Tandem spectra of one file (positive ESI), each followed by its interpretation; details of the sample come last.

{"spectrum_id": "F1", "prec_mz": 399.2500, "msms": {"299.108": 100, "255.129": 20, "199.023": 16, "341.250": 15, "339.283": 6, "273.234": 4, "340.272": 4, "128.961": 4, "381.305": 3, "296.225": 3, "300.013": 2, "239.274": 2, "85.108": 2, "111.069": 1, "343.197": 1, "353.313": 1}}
Ion formula C18H40O7P+; adduct and structure open. A better scan would help confirm this. Much of the strong signal is not assigned to this ion. RT = 1059 s

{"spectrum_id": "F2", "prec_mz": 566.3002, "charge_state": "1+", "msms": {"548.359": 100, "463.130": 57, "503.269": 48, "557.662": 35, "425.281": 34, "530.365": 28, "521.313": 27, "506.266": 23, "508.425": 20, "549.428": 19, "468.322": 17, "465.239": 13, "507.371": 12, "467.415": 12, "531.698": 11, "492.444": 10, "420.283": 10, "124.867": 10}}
Neutral losses: H3PO4 to 468.322, C2H8NO4P to 425.281. RT = 1141 s

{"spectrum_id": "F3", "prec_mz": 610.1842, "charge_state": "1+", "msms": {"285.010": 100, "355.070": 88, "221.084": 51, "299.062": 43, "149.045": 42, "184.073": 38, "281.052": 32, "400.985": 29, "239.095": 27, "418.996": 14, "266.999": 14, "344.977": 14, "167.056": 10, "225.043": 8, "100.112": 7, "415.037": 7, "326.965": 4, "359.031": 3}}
Low-mass fragments fit 149.045 C5H9O5+, 100.112 C6H14N+. RT = 1141 s

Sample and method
Sample origin: Mus musculus
MS platform: LTQ Orbitrap Velos
Study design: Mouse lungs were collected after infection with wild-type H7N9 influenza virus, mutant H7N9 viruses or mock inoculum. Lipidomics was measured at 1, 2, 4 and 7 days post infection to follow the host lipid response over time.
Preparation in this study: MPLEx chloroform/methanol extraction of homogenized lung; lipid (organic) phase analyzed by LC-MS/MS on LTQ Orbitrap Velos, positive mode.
This injection: material: lung; method: lipidomics LC-MS/MS positive mode, LTQ Orbitrap Velos; time: 1 days
Dataset: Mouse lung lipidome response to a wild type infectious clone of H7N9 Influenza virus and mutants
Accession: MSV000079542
